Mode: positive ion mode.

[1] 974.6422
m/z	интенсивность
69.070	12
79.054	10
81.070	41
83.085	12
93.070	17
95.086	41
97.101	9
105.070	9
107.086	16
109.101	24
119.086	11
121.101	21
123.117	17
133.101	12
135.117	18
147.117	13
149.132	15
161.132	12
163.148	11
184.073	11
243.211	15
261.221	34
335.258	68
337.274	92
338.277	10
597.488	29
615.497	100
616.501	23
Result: By mass alone: 109.101 C8H13+, 95.086 C7H11+, 81.070 C6H9+. Formula: undetermined. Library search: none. Observed at 508 s.

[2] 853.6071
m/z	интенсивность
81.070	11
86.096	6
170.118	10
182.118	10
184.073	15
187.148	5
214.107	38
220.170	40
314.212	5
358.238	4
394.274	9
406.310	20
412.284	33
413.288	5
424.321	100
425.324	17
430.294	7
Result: By mass alone: 170.118 C9H16NO2+, 86.096 C5H12N+, 81.070 C6H9+. Formula: undetermined. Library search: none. Observed at 508 s.

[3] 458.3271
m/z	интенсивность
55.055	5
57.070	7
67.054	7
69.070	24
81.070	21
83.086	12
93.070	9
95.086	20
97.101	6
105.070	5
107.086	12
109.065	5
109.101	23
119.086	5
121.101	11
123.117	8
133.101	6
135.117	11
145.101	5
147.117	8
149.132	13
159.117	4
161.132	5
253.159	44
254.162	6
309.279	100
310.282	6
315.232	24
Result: Tentatively Jiangxienone, CC(C)C(C)C=CC(C)C1CCC2C(=CC(=O)OC3(C)CCC=CC3=O)C(=O)CCC21C (C28H40O4, [M+NH4]+). (p = 0.56). Observed at 511 s.
Possible structures for C28H40O4 [M+NH4]+ (probability): Jiangxienone, CC(C)C(C)C=CC(C)C1CCC2C(=CC(=O)OC3(C)CCC=CC3=O)C(=O)CCC21C, p=0.56; something else, p=0.44

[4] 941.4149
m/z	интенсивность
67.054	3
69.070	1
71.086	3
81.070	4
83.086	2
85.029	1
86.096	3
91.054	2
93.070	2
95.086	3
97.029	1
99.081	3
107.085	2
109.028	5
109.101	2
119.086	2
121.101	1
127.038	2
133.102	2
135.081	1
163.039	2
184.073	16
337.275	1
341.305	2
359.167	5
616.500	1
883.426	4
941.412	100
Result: By mass alone: 109.028 C6H5O2+, 95.086 C7H11+, 81.070 C6H9+. Formula: undetermined. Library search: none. Observed at 512 s.

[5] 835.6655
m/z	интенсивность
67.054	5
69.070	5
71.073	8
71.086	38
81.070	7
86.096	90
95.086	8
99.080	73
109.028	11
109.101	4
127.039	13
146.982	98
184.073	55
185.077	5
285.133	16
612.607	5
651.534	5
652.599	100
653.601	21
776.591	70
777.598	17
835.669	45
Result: Neutral losses: C3H9N to 776.591. Fragment formulas: 776.591 C44H84NNaO6P+, 652.599 C42H79NNaO2+, 146.982 C2H5NaO4P+, 99.080 C6H11O+, 86.096 C5H12N+, 71.086 C5H11+. Likely the lipid SM 42:2;O2 (C47H93N2O6P, [M+Na]+). (p = 0.87). Observed at 512 s.

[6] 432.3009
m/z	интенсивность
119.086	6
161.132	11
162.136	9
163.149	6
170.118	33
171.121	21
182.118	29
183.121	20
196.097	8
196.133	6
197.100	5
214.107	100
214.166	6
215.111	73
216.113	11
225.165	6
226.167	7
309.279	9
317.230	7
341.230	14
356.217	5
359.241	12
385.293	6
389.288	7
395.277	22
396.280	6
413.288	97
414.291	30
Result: By mass alone: 170.118 C9H16NO2+, 163.149 C12H19+, 161.132 C12H17+. Formula: undetermined. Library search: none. Observed at 514 s.

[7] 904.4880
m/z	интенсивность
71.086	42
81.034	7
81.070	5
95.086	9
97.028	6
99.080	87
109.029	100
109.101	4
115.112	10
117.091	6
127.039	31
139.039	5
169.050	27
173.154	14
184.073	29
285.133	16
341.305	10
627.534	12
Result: By mass alone: 109.029 C6H5O2+, 99.080 C6H11O+, 71.086 C5H11+. Formula: undetermined. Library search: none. Observed at 517 s.

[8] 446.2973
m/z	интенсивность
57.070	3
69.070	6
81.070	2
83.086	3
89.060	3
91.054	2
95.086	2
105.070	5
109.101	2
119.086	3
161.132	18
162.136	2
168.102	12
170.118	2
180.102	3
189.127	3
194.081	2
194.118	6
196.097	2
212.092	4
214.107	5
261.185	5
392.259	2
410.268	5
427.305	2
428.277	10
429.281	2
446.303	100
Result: By mass alone: 161.132 C12H17+, 105.070 C8H9+, 69.070 C5H9+. Formula: undetermined. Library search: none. Observed at 521 s.

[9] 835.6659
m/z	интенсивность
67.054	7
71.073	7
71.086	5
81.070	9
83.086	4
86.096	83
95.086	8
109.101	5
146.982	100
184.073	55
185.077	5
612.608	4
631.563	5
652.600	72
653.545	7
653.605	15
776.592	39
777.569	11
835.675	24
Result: Neutral losses: C3H9N to 776.592. Likely formula C47H93N2O6P ([M+Na]+, ion C47H93N2NaO6P+). Likely class: Sphingolipids. (p = 0.89). Observed at 543 s.

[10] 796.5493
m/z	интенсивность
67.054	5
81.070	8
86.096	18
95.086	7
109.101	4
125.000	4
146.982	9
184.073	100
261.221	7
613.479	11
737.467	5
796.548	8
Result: Likely formula C44H78NO9P ([M+H]+, ion C44H79NO9P+). Likely class: Glycerophospholipids. (p = 0.81). Observed at 544 s.

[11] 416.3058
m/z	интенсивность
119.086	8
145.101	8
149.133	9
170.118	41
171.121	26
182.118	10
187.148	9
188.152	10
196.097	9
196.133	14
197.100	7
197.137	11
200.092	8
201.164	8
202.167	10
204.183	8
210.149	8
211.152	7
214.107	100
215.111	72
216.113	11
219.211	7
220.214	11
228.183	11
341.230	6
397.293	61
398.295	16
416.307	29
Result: By mass alone: 170.118 C9H16NO2+, 149.133 C11H17+, 119.086 C9H11+. Formula: undetermined. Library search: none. Observed at 547 s.

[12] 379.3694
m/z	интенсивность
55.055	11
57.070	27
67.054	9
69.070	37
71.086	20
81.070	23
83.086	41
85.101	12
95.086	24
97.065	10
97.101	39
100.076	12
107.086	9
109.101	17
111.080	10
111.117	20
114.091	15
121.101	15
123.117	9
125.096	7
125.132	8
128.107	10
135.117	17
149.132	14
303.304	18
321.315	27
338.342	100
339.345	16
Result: By mass alone: 97.101 C7H13+, 83.086 C6H11+, 69.070 C5H9+. Candidate ion formulas, none certain: C24H47N2O+ (score 0.28, explains 96%). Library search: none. Observed at 555 s.

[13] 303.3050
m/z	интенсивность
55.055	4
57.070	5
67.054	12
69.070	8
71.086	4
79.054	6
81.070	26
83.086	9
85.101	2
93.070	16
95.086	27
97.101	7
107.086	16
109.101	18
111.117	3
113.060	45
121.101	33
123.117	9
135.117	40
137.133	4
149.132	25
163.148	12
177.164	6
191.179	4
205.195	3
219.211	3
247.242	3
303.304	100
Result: Composition C22H39+; not identified further. Another ion of the same compound would help confirm this. (p = 0.94). Observed at 556 s.

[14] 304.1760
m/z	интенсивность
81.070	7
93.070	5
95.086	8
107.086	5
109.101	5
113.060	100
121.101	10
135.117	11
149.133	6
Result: Tentatively C=C(C)C(=O)OCCOCCOCCOC(=O)C(=C)C (C14H22O6, [M+NH4]+). Likely class: Carboxylic acids and derivatives. (p = 0.68). Observed at 559 s.
Possible structures for C14H22O6 [M+NH4]+ (probability): C=C(C)C(=O)OCCOCCOCCOC(=O)C(=C)C, p=0.68; something else, p=0.32

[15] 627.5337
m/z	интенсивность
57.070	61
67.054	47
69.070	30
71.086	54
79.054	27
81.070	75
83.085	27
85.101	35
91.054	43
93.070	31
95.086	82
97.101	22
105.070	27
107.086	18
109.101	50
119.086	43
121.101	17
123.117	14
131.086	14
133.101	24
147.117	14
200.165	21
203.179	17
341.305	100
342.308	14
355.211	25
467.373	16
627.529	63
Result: Candidate ion formulas, none certain: C41H71O4+ (score 0.78, explains 92%). Under C41H71O4+: assigned ions: 341.305 C21H41O3+, 95.086 C7H11+, 81.070 C6H9+. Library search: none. Observed at 560 s.

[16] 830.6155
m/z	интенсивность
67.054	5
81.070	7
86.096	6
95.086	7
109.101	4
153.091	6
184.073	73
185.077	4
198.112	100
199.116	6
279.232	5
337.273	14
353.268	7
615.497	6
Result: By mass alone: 95.086 C7H11+, 86.096 C5H12N+, 81.070 C6H9+. Formula: undetermined. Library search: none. Observed at 560 s.

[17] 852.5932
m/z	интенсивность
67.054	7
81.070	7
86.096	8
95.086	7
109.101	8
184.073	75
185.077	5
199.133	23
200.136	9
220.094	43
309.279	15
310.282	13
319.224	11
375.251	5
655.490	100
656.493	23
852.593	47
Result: By mass alone: 109.101 C8H13+, 86.096 C5H12N+, 67.054 C5H7+. Formula: undetermined. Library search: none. Observed at 561 s.

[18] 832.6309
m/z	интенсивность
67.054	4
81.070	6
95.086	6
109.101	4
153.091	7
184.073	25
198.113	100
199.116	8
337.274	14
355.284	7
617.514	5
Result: By mass alone: 95.086 C7H11+, 81.070 C6H9+. Formula: undetermined. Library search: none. Observed at 571 s.

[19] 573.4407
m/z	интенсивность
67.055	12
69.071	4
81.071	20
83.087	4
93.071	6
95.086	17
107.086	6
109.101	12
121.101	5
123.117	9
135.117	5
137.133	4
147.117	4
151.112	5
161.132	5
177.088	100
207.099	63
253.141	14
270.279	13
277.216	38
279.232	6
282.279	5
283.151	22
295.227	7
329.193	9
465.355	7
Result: By mass alone: 123.117 C9H15+, 109.101 C8H13+, 95.086 C7H11+. Formula: undetermined. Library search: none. Observed at 572 s.

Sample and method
Instrument: Q Exactive
Method: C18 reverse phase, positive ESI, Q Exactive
Run type: pooled QC
Dataset: Chemical and Genetic Fungal Diversity
MassIVE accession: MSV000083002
